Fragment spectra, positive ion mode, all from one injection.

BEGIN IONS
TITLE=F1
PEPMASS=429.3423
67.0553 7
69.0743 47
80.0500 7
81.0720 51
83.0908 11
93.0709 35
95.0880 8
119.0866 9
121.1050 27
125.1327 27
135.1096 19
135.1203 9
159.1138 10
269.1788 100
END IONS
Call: Small ions: 125.1327 C9H17+, 119.0866 C9H11+, 93.0709 C7H9+, 80.0500 C5H6N+, 67.0553 C5H7+. Formula: undetermined. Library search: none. RT = 8.6 min

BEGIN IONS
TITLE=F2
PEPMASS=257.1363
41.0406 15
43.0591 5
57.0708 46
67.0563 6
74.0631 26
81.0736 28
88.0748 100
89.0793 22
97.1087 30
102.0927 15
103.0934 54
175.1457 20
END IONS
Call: Ion formula C11H22NaO5+; adduct and structure open. Another ion of the same compound would help confirm this. RT = 8.7 min

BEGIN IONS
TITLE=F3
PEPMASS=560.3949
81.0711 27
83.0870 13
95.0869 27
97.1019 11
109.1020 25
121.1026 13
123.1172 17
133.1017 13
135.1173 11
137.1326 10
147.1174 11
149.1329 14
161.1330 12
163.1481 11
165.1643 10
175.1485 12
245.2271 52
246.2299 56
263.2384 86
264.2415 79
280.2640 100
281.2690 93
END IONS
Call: Tentative composition C33H54NO6+. (p = 0.58). RT = 8.5 min.
Peaks: 81.0711 = C6H9+; 83.0870 = C6H11+; 95.0869 = C7H11+; 97.1019 = C7H13+; 109.1020 = C8H13+; 121.1026 = C9H13+; 123.1172 = C9H15+; 133.1017 = C10H13+; 135.1173 = C10H15+; 137.1326 = C10H17+; 147.1174 = C11H15+; 149.1329 = C11H17+; 161.1330 = C12H17+; 163.1481 = C12H19+; 165.1643 = C12H21+; 175.1485 = C13H19+; 245.2271 = C18H29+; 263.2384 = C18H31O+; 280.2640 = C18H34NO+

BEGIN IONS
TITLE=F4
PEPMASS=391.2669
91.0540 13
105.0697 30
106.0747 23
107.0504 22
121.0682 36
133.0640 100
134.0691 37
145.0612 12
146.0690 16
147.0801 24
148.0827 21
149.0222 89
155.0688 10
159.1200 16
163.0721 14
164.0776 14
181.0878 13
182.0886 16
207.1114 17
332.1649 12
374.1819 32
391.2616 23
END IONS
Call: Formula: undetermined. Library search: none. RT = 8.6 min

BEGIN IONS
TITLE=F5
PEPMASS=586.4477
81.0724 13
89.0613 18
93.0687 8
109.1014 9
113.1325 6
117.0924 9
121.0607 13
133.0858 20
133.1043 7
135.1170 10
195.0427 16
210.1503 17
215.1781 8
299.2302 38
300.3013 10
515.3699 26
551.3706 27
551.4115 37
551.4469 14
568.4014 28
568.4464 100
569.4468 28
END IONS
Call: Tentative composition C36H60NO5+. RT = 8.6 min

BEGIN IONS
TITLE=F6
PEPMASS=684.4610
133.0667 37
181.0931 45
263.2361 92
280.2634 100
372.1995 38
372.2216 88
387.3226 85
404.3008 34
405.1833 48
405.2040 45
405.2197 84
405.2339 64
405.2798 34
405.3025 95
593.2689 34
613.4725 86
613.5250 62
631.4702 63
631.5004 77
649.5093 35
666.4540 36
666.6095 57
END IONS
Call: Neutral losses: H2O to 666.4540. Formula: undetermined. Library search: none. RT = 8.5 min

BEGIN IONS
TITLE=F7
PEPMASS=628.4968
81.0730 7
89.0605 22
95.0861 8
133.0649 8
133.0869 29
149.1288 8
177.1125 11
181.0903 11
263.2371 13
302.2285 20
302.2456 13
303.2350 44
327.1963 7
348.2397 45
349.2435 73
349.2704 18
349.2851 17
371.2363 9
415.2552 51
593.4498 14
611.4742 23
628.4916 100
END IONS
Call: Neutral losses: NH3 to 611.4742. Small ions: 95.0861 C7H11+, 89.0605 C4H9O2+. Often a marker: 89.0605 (polyethylene glycol unit); isomers are possible. Formula: undetermined. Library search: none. RT = 8.5 min

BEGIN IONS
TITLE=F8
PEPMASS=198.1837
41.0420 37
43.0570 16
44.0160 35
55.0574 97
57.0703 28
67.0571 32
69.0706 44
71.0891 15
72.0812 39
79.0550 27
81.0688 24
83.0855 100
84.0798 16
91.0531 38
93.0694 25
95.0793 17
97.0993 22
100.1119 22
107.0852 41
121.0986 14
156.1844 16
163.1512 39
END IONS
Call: Likely Azacyclotridecan-2-one, O=C1CCCCCCCCCCCN1 (C12H23NO, [M+H]+). (p = 0.71). RT = 8.4 min.
Candidates for C12H23NO [M+H]+, with the chance of each: Azacyclotridecan-2-one, O=C1CCCCCCCCCCCN1 (0.71); none of these (0.29)
Peaks: 57.0703 = C4H9+; 69.0706 = C5H9+; 72.0812 = C4H10N+; 79.0550 = C6H7+; 81.0688 = C6H9+; 83.0855 = C6H11+; 84.0798 = C5H10N+; 91.0531 = C7H7+; 93.0694 = C7H9+; 100.1119 = C6H14N+ (loss of C6H10O); 107.0852 = C8H11+ (loss of C4H13NO)

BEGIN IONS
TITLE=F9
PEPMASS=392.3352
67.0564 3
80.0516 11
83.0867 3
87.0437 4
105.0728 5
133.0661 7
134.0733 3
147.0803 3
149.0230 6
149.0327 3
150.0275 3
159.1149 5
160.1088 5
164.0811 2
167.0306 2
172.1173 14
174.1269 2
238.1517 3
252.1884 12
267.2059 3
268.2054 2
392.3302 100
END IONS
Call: Small ions: 87.0437 C4H7O2+, 83.0867 C6H11+. Formula: undetermined. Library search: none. RT = 8.3 min

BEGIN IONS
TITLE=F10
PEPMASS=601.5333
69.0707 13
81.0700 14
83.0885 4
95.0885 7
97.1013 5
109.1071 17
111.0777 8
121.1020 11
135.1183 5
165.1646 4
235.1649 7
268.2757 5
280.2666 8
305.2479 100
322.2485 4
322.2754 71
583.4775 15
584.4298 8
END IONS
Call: Small ions: 121.1020 C9H13+, 69.0707 C5H9+. Formula: undetermined. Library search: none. RT = 8.5 min

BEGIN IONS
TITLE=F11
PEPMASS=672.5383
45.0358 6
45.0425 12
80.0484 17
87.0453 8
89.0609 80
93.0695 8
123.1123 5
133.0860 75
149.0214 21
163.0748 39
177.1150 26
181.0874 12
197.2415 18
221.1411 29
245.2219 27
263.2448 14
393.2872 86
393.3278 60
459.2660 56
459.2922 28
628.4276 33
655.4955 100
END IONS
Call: Tentative composition C38H74NO8+. The call may need more than this one scan. (p = 0.57). RT = 8.5 min.
Peaks: 87.0453 = C4H7O2+; 93.0695 = C7H9+; 163.0748 = C10H11O2+; 181.0874 = C10H13O3+; 393.2872 = C20H41O7+; 459.2922 = C24H43O8+

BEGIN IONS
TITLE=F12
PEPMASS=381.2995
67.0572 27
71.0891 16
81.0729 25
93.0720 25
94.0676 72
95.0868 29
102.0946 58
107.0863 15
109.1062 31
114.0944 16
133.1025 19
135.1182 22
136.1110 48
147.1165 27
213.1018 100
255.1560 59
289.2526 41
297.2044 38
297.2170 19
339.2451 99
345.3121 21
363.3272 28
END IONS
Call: Small ions: 135.1182 C10H15+, 133.1025 C10H13+, 107.0863 C8H11+, 95.0868 C7H11+. Formula: undetermined. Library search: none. RT = 8.6 min

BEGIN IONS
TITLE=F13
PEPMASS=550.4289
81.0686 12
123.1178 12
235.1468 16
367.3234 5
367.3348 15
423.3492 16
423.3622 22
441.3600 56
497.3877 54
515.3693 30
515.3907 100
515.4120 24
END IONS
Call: Neutral losses: H2O + NH3 to 515.3907. Small ions: 123.1178 C9H15+. Tentative formulas, best first: C36H56NO3+ (score 0.22, explains 85%). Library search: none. RT = 8.4 min

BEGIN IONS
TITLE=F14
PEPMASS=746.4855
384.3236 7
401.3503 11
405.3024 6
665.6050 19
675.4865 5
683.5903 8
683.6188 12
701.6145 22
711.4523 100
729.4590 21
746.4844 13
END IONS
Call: Neutral losses: NH3 to 729.4590, H2O + NH3 to 711.4523. Tentative formulas, best first: C42H68NO10+ (score 0.22, explains 58%). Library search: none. RT = 8.7 min

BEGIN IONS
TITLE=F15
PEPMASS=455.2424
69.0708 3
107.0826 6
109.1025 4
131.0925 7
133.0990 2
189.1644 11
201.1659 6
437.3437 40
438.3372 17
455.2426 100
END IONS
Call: Ion formula C25H36NaO6+; adduct and structure open. Another ion of the same compound would help confirm this. RT = 8.6 min

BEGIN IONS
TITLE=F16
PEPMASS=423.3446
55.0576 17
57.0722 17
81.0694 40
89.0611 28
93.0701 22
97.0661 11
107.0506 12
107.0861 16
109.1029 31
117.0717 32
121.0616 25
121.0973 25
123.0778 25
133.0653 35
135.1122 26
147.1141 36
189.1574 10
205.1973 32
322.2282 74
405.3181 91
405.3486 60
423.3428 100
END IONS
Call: Tentative composition C24H48NaO4+. Another ion of the same compound would help confirm this. RT = 8.3 min

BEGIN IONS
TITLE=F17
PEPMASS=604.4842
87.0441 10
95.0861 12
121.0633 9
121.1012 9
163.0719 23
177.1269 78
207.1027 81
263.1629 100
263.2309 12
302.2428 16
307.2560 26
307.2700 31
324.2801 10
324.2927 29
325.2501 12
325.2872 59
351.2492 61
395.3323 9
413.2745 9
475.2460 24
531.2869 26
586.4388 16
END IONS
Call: Small ions: 95.0861 C7H11+, 87.0441 C4H7O2+. Formula: undetermined. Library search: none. RT = 8.3 min

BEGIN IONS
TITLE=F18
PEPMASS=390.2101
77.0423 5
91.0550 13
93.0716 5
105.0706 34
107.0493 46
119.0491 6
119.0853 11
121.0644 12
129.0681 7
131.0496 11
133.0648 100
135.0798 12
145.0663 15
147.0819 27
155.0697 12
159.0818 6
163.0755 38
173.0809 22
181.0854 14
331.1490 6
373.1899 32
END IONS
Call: Small ions: 105.0706 C8H9+, 93.0716 C7H9+, 91.0550 C7H7+. Tentative formulas, best first: C18H32NO8+ (score 0.18, explains 94%). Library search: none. RT = 8.6 min

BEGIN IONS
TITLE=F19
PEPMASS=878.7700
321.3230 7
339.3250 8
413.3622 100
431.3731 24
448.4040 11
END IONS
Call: Tentatively the lipid MG 22:0;O (C25H50O5, [2M+NH4]+). Another ion of the same compound would help confirm this. (p = 0.62). RT = 8.7 min.
Peaks: 339.3250 = C22H43O2+; 413.3622 = C25H49O4+; 431.3731 = C25H51O5+; 448.4040 = C25H54NO5+

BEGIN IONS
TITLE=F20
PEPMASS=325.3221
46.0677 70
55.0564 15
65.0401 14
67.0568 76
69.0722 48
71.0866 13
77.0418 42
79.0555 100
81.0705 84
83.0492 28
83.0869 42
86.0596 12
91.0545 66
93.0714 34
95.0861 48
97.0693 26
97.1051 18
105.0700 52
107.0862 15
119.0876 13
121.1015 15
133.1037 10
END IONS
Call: Small ions: 121.1015 C9H13+, 107.0862 C8H11+, 95.0861 C7H11+, 93.0714 C7H9+, 91.0545 C7H7+, 86.0596 C4H8NO+, 83.0869 C6H11+, 81.0705 C6H9+, 79.0555 C6H7+, 71.0866 C5H11+, 65.0401 C5H5+. Often a marker: 91.0545 (benzyl or tropylium); isomers are possible. Formula: undetermined. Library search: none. RT = 8.3 min

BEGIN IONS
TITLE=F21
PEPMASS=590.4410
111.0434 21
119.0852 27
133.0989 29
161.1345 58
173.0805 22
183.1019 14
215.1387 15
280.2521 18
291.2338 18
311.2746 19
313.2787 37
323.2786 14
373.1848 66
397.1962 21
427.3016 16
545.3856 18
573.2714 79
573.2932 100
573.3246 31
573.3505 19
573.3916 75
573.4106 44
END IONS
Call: Neutral losses: C2H7N to 545.3856. Formula: undetermined. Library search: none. RT = 8.6 min

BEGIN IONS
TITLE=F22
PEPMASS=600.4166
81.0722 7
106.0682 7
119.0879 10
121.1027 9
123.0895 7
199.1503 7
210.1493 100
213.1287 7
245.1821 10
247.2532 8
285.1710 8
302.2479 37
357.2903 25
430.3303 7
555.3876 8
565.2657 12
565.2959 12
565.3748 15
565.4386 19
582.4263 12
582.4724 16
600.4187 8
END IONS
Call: Small ions: 121.1027 C9H13+. Formula: undetermined. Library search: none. RT = 8.6 min

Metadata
Source given for the study: unidentified soil organisms
Instrument: TripleTOF 5600
Method: positive mode, TripleTOF 5600
Material: soil
Data set: Nitrogen deposition soil samples
